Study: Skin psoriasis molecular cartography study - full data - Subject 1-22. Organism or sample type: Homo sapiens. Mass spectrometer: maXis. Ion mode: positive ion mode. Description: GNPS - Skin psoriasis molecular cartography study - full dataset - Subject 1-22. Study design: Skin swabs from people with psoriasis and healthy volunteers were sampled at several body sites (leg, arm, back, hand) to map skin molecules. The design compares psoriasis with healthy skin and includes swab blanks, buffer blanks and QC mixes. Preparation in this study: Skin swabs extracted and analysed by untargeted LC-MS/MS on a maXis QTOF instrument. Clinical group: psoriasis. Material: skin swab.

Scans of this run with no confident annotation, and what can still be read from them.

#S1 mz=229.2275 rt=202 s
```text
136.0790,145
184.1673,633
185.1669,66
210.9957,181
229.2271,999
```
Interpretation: The ion is C13H29N2O+. This scan alone may not settle the call.

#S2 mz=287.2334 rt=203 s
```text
184.1695,999 "C11H22NO+"
185.1723,138
287.2318,237 "precursor"
```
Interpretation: [M+H]+ of C15H30N2O3, probably carboxymethyl-dimethyl-[3-(octanoylamino)propyl]azanium, CCCCCCCC(=O)NCCC[N+](C)(C)CC(=O)[O-]. Estimated probability 0.81.
Structure candidates for C15H30N2O3 [M+H]+, most likely first: 0.81 carboxymethyl-dimethyl-[3-(octanoylamino)propyl]azanium, CCCCCCCC(=O)NCCC[N+](C)(C)CC(=O)[O-]; 0.19 something else

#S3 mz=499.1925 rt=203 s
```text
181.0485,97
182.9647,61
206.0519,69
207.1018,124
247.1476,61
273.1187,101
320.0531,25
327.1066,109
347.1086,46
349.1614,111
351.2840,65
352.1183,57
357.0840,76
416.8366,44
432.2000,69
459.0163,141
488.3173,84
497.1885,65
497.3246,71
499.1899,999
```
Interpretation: The ion is C25H32NaO9+. Another ion of the same compound would help confirm this.

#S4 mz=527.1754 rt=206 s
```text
181.0499,999 "C9H9O4+"
182.0545,68
185.0797,187 "C9H13O4+"
199.0586,76 "C9H11O5+"
275.0863,43
343.1021,132 "C15H19O9+"
```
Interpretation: Tentatively COc1cc(C(=O)OCC2OC(Oc3cc(OC)c(OC)c(OC)c3)C(O)C(O)C2O)cc(OC)c1O or a related isomer (C24H30O13, [M+H]+). Likely class: Tannins. Estimated probability 0.53.
Structure candidates for C24H30O13 [M+H]+, most likely first: 0.12 COc1cc(C(=O)OCC2OC(Oc3cc(OC)c(OC)c(OC)c3)C(O)C(O)C2O)cc(OC)c1O; 0.04 COc1cc(OC)c(OC2OC(COC(=O)c3cc(OC)c(O)c(OC)c3)C(O)C(O)C2O)c(OC)c1 (in silico); 0.84 something else

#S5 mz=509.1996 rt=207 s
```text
139.0765,103
155.0655,70
181.0482,999 "C9H9O4+"
182.0485,60
199.0667,149
209.0674,63
225.1281,48 "C16H17O+"
292.1608,48
325.0855,115
328.9328,77
343.1088,145
344.1034,42
370.0991,51
387.2750,51
424.2495,74
445.9680,65
479.1855,48
491.1100,86
507.2525,128
```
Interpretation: Ion formula probably C25H33O11+. This scan alone may not settle the call. Estimated probability 0.76.

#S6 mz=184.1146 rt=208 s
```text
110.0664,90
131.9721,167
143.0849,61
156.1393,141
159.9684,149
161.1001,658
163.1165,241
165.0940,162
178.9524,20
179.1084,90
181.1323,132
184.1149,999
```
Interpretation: Unknown.

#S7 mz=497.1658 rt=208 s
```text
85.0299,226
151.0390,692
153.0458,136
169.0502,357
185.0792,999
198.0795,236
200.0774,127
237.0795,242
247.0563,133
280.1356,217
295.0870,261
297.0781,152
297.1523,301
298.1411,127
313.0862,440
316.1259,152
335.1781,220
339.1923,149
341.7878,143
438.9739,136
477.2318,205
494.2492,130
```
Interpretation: The ion is C23H29O12+.

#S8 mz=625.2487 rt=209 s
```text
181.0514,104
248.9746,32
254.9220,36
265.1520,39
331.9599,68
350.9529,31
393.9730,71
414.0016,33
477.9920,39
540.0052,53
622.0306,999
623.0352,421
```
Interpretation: Ion formula probably C30H41O14+. This scan alone may not settle the call. Much of the strong signal is not assigned to this ion.

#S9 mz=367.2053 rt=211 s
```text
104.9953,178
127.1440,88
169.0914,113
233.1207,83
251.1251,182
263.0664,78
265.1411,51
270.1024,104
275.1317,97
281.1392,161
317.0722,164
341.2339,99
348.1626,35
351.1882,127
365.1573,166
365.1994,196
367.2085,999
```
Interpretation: Ion formula probably C16H27N6O4+. This scan alone may not settle the call.

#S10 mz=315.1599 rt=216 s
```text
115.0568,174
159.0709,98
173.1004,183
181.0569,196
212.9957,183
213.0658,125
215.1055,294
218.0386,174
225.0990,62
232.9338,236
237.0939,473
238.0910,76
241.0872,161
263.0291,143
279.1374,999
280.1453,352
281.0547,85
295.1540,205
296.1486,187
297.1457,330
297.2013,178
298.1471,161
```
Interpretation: Ion formula probably C19H23O4+.

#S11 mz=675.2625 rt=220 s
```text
111.0427,65
138.0619,62
151.0397,650 "C8H7O3+"
163.0741,95 "C10H11O2+"
169.0514,288
181.0453,779
182.0537,126
209.0819,65 "C11H13O4+"
277.0717,82 "C14H13O6+"
295.0782,121
313.0930,999 "C14H17O8+"
314.0991,152
316.0919,79
327.1573,144 "C20H23O4+"
331.1487,63 "C26H19+"
343.1000,160 "C15H19O9+"
346.1608,114 "C16H26O8+•"
414.0271,86
421.1571,83 "C14H29O14+"
463.1899,81 "C31H27O4+"
511.2032,62 "C21H35O14+"
621.2283,63 "C34H37O11+ (3 H2O lost)"
```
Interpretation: Tentatively COc1cc(CC(CO)C(CO)Cc2ccc(OC3OC(COC(=O)c4ccc(O)c(OC)c4)C(O)C(O)C3O)c(OC)c2)ccc1O or a related isomer (C34H42O14, [M+H]+). Likely class: Lignan glycosides. Estimated probability 0.54.
Structure candidates for C34H42O14 [M+H]+, most likely first: 0.54 COc1cc(CC(CO)C(CO)Cc2ccc(OC3OC(COC(=O)c4ccc(O)c(OC)c4)C(O)C(O)C3O)c(OC)c2)ccc1O; 0.46 something else

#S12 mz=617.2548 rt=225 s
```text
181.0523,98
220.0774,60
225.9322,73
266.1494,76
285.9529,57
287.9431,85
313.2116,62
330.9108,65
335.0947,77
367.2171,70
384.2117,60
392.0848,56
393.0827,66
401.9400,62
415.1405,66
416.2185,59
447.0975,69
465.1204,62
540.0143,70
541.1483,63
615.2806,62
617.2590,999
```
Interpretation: Ion formula probably C30H42NaO12+. This scan alone may not settle the call.

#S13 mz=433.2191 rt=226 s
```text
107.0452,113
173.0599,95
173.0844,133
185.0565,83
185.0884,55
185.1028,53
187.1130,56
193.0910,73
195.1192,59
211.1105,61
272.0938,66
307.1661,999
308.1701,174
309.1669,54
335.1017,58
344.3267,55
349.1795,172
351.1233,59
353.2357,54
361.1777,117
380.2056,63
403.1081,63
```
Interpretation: Ion formula probably C24H33O7+. This scan alone may not settle the call. Much of the strong signal is not assigned to this ion.

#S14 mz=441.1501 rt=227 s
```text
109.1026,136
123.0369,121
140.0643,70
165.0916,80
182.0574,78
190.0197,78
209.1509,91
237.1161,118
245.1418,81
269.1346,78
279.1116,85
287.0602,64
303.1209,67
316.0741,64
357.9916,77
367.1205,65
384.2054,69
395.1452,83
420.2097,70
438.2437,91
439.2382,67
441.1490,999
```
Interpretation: Ion formula probably C22H26NaO8+. This scan alone may not settle the call.

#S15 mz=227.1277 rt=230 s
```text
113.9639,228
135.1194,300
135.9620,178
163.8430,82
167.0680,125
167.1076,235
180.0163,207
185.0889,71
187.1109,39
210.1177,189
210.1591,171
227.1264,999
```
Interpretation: The ion is C12H19O4+. This scan alone may not settle the call.

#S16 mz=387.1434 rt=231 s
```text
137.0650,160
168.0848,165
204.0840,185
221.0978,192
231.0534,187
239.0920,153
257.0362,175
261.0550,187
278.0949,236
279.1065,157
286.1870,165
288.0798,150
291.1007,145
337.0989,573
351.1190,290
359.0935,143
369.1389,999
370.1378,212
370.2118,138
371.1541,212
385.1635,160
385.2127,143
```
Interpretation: Ion formula probably C21H23O7+. This scan alone may not settle the call. Much of the strong signal is not assigned to this ion.

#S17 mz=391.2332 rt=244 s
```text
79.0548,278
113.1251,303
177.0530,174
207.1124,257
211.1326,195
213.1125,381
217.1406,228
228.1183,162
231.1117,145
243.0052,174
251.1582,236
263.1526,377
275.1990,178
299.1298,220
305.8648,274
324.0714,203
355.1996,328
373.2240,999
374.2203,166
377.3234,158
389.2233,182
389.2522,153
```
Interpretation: The ion is C19H35O8+. This scan alone may not settle the call. Much of the strong signal is not assigned to this ion.

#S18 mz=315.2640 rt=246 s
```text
212.2002,999 "C13H26NO+"
213.2038,118
315.2633,181 "precursor"
```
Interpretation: [M+H]+ of C17H34N2O3; best candidate, uncertain: 2-[3-(decanoylamino)propyl-dimethylazaniumyl]acetate, CCCCCCCCCC(=O)NCCC[N+](C)(C)CC(=O)[O-]. Estimated probability 0.54.
Structure candidates for C17H34N2O3 [M+H]+, most likely first: 0.54 2-[3-(decanoylamino)propyl-dimethylazaniumyl]acetate, CCCCCCCCCC(=O)NCCC[N+](C)(C)CC(=O)[O-]; 0.46 something else

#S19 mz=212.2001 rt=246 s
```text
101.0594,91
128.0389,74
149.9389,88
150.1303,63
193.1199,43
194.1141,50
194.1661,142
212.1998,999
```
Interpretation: Ion formula probably C13H26NO+.

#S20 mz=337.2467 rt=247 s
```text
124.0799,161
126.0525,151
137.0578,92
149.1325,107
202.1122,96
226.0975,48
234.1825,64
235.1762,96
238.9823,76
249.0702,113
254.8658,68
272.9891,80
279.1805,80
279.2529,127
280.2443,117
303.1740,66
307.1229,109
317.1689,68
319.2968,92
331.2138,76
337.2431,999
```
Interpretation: Ion formula probably C17H34N2NaO3+. Another ion of the same compound would help confirm this.

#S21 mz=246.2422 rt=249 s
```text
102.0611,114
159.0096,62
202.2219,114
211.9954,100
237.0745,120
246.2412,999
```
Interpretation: Ion formula probably C14H32NO2+.

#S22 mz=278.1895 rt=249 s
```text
91.0547,20 "C7H7+"
105.0688,16 "C8H9+"
117.0683,57
118.0727,28
155.0855,15 "C12H11+"
165.0640,6
178.0767,17 "C14H10+•"
179.0824,15
191.0836,50
192.0978,18
193.0986,12
194.1005,7
203.0922,12
205.1023,32 "C16H13+ (C4H11N lost)"
215.0817,6
217.1025,12
218.1067,19
219.1029,7
231.1115,9
233.1320,157 "C18H17+ (C2H7N lost)"
234.1395,28 "C18H18+•"
278.1901,999 "precursor"
```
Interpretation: The ion is C20H24N+. This scan alone may not settle the call. Estimated probability 0.98.
